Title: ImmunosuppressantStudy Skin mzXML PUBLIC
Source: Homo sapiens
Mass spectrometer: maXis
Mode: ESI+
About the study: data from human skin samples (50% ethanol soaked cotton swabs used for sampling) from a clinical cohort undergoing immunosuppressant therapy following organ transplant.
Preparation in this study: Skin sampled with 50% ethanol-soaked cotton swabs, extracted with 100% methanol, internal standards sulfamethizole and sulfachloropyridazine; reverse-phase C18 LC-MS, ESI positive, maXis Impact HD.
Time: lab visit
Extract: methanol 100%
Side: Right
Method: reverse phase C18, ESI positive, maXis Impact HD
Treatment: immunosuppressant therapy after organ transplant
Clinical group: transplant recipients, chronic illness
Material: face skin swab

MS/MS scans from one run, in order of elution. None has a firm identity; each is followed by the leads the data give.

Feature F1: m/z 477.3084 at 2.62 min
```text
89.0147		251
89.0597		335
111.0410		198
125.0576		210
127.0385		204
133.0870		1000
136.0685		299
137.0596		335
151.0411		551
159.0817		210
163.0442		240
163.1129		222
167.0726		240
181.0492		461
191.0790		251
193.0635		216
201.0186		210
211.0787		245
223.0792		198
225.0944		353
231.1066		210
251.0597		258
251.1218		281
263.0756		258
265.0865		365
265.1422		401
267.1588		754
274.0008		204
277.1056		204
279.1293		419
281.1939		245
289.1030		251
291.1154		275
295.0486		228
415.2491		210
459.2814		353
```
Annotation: Small ions: 133.0870 C6H13O3+, 89.0597 C4H9O2+. Often a marker: 133.0870 (polyethylene glycol unit), 89.0597 (polyethylene glycol unit); isomers are possible.

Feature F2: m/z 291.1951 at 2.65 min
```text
80.0535		61
89.0410		64
91.0527		66
92.0520		72
95.0889		74
97.0642		119 "C6H9O+"
98.0682		68
99.0468		168
102.0500		78
103.0539		141 "C8H7+"
108.0440		68
109.0660		90
109.1022		74 "C8H13+"
117.0311		76
119.0512		74
121.0681		72
121.0960		59
123.0479		84
123.0811		82 "C8H11O+"
127.0475		64
130.0777		68
131.0881		64
133.0657		340 "C9H9O+"
144.1027		68
146.0359		61
150.0751		64
161.0600		1000 "C10H9O2+"
162.0633		59
165.0593		70
173.1252		76
186.1481		72
207.1407		61
209.0856		72
219.0761		64
237.1122		72
271.0119		57
```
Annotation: Likely formula C18H26O3 ([M+H]+, ion C18H27O3+). Likely class: Cinnamic acids and derivatives.
Ranked candidates for C18H26O3 [M+H]+: octyl 3-(4-methoxyphenyl)prop-2-enoate, CCCCCCCCOC(=O)C=Cc1ccc(OC)cc1: 0.15; 6-methylheptyl 3-(4-methoxyphenyl)prop-2-enoate, COc1ccc(C=CC(=O)OCCCCCC(C)C)cc1: 0.03; 5,5-dimethylhexyl (E)-3-(4-methoxyphenyl)prop-2-enoate, COc1ccc(C=CC(=O)OCCCCC(C)(C)C)cc1: 0.03; Octinoxate, CCCCC(CC)COC(=O)C=Cc1ccc(OC)cc1: 0.03; something else: 0.76

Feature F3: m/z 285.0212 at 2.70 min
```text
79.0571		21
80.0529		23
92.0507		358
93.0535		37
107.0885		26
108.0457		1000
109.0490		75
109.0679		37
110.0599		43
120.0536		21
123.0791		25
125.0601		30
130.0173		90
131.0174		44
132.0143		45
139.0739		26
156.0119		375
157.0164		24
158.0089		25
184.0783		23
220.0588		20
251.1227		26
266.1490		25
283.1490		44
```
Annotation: Likely Sulfachloropyridazine, Nc1ccc(S(=O)(=O)Nc2ccc(Cl)nn2)cc1 (C10H9ClN4O2S, [M+H]+).

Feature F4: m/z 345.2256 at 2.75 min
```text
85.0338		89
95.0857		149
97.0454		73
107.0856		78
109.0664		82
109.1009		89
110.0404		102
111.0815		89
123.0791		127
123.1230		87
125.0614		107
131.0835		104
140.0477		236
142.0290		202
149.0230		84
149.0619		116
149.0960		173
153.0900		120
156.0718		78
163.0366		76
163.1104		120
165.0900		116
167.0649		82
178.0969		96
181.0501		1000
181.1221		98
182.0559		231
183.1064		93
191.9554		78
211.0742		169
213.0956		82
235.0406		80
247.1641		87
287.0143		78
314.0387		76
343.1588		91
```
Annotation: Small ions: 111.0815 C7H11O+, 109.1009 C8H13+, 107.0856 C8H11+, 95.0857 C7H11+.

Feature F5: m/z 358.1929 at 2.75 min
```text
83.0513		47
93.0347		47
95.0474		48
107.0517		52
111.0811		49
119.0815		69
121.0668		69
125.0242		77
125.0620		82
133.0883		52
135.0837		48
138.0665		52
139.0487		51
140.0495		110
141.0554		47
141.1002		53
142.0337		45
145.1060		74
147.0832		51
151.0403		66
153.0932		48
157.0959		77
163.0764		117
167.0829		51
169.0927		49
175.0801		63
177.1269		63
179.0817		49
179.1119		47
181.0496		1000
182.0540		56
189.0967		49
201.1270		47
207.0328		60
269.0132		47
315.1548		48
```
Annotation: Small ions: 125.0242 C6H5O3+, 119.0815 C4H11N2O2+.

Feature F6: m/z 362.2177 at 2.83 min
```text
95.0494		107 "C6H7O+"
97.0664		131
97.8810		63
99.0475		73
105.0695		73 "C8H9+"
107.0877		89
109.0273		57
110.0382		85
121.0671		60
121.1009		94 "C9H13+"
123.0487		96
123.0795		83 "C8H11O+"
125.0947		113
127.0767		88
129.1051		62
132.0909		60
140.0450		117
148.0280		57
151.1167		60
152.0460		102 "C8H8O3+•"
163.1155		68
167.0707		769 "C9H11O3+"
168.0738		89
171.0640		80
181.0499		1000 "C9H9O4+"
182.0552		103
183.1035		68
205.1214		128
208.0445		60 "C6H10NO7+"
213.0897		69
232.0748		117
237.0999		59
275.1956		97
278.0937		62
279.1374		79
313.1089		74
```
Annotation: Ion formula probably C17H32NO7+. The call may need more than this one scan.

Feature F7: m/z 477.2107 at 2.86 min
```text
95.0518		68
121.1032		67
131.0493		114 "C9H7O+"
137.0624		137
144.1123		70
151.0424		63
157.0670		68
159.0793		84
161.0591		72 "C10H9O2+"
167.0765		63
171.0643		70 "C8H11O4+"
177.0894		82
179.0683		72
181.0507		1000 "C9H9O4+"
182.0518		130
182.0896		72
185.0656		68 "C5H13O7+"
187.0840		63
199.0734		79
209.1173		67 "C12H17O3+"
211.0761		196 "C14H11O2+"
219.0830		89
223.0764		98 "C15H11O2+"
225.0892		138
237.0926		229 "C16H13O2+"
249.1078		128
261.1244		72
265.1450		75 "C15H21O4+"
267.1570		100
268.1616		70
279.1389		389 "C19H19O2+"
297.1435		98
341.1268		77
404.9711		63
442.2186		65
475.1193		117
```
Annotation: Ion formula probably C25H33O9+.
Ranked candidates for C25H32O9 [M+H]+: OCC1OC(OC2CCc3ccc(O)c(c3)-c3cc(ccc3O)CCC(O)C2)C(O)C(O)C1O: 0.19; something else: 0.81

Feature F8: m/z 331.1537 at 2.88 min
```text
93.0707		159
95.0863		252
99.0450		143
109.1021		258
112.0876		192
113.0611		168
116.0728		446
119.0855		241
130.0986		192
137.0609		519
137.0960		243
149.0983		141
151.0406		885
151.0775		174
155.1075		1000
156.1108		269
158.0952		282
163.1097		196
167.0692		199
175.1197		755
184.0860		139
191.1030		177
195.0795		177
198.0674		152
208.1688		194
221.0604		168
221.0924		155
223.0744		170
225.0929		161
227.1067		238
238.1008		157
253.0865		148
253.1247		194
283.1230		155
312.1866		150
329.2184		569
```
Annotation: The ion is C19H23O5+. A better scan would help confirm this.

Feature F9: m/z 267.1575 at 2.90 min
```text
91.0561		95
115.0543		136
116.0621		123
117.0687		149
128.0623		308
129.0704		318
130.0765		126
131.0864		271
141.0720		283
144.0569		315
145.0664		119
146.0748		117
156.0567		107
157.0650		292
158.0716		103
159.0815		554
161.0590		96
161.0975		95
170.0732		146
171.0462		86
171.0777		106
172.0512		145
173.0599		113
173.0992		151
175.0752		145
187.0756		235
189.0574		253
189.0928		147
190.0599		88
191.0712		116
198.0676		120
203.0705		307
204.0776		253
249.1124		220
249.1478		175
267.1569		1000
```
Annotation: Mass differences fit H2O to 249.1478. Candidate ion formulas, none certain: C15H23O4+ (score 0.45, explains 45%).

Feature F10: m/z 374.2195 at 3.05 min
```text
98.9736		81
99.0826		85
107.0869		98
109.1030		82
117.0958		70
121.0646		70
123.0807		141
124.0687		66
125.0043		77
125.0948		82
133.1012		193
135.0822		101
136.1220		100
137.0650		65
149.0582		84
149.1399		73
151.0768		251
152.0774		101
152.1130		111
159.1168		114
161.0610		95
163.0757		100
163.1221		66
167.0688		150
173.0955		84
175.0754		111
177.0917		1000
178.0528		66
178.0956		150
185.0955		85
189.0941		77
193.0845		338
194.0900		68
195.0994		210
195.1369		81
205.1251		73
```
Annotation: Small ions: 159.1168 C12H15+, 149.1399 C5H17N4O+, 133.1012 C10H13+.

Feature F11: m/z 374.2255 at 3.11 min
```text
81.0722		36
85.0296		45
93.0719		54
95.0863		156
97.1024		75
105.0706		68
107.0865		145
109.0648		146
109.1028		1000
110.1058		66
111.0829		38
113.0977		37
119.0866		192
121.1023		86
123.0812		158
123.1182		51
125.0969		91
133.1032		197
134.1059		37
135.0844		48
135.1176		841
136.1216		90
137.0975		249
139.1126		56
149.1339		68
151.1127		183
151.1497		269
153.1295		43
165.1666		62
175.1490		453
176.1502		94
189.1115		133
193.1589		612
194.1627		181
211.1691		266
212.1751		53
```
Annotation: Small ions: 151.1127 C10H15O+, 139.1126 C9H15O+, 135.1176 C10H15+, 125.0969 C8H13O+, 123.0812 C8H11O+, 121.1023 C9H13+, 119.0866 C9H11+, 107.0865 C8H11+, 105.0706 C8H9+, 95.0863 C7H11+.

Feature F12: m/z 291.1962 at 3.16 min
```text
79.0536		105 "C6H7+"
81.0724		95
95.0567		90
99.0469		87
105.1022		90
109.0440		87
109.0682		157
121.0674		75
123.0416		141
125.0978		90
133.0659		419 "C9H9O+"
133.1045		141
145.1109		95
149.0728		77
160.8725		85
161.0606		1000 "C10H9O2+"
162.0639		141
163.1127		62 "C11H15O+"
166.0741		80
169.0825		93
175.1094		95
179.0710		201 "C10H11O3+"
182.1218		95
193.1299		77
193.1608		85
200.0796		129
202.1149		64
217.0794		95
227.0588		87
230.0934		54
278.0108		85
```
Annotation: Tentatively Octinoxate, CCCCC(CC)COC(=O)C=Cc1ccc(OC)cc1 or a related isomer (C18H26O3, [M+H]+). Likely class: Cinnamic acids and derivatives.
Ranked candidates for C18H26O3 [M+H]+: Octinoxate, CCCCC(CC)COC(=O)C=Cc1ccc(OC)cc1: 0.36; octyl 3-(4-methoxyphenyl)prop-2-enoate, CCCCCCCCOC(=O)C=Cc1ccc(OC)cc1: 0.14; octan-3-yl 3-(4-methoxyphenyl)prop-2-enoate, CCCCCC(CC)OC(=O)C=Cc1ccc(OC)cc1: 0.07; octan-2-yl (E)-3-(4-methoxyphenyl)prop-2-enoate, CCCCCCC(C)OC(=O)C=Cc1ccc(OC)cc1: 0.05; something else: 0.38

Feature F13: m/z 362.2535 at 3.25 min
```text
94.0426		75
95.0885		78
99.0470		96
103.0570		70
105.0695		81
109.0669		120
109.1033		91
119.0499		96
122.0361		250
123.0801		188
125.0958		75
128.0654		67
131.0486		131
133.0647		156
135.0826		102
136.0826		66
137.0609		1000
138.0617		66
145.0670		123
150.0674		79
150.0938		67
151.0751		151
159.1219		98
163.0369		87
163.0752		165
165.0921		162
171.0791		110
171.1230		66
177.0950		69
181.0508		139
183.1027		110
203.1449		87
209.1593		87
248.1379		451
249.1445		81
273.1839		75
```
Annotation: Ion formula probably C18H36NO6+. This ion alone may not settle the call.

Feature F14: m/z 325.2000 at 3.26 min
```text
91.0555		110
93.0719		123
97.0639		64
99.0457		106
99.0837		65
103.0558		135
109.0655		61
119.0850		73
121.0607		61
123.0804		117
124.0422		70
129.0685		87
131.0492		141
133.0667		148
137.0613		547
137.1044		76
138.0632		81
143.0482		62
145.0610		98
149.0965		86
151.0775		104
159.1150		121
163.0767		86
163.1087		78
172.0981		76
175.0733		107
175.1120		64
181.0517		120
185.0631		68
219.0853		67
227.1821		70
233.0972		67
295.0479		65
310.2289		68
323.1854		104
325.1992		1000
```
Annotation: Ion formula probably C18H29O5+. The call may need more than this one scan. Some main peaks are unassigned, so the spectrum may be mixed.

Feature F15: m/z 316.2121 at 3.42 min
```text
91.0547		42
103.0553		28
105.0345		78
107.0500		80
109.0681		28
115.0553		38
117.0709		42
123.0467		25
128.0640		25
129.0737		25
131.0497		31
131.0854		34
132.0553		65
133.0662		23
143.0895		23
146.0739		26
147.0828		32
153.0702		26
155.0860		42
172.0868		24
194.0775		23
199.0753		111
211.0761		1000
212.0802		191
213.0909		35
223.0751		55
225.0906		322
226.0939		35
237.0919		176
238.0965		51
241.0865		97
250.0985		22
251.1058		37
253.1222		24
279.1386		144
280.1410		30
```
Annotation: Small ions: 132.0553 C7H6N3+, 107.0500 C7H7O+.
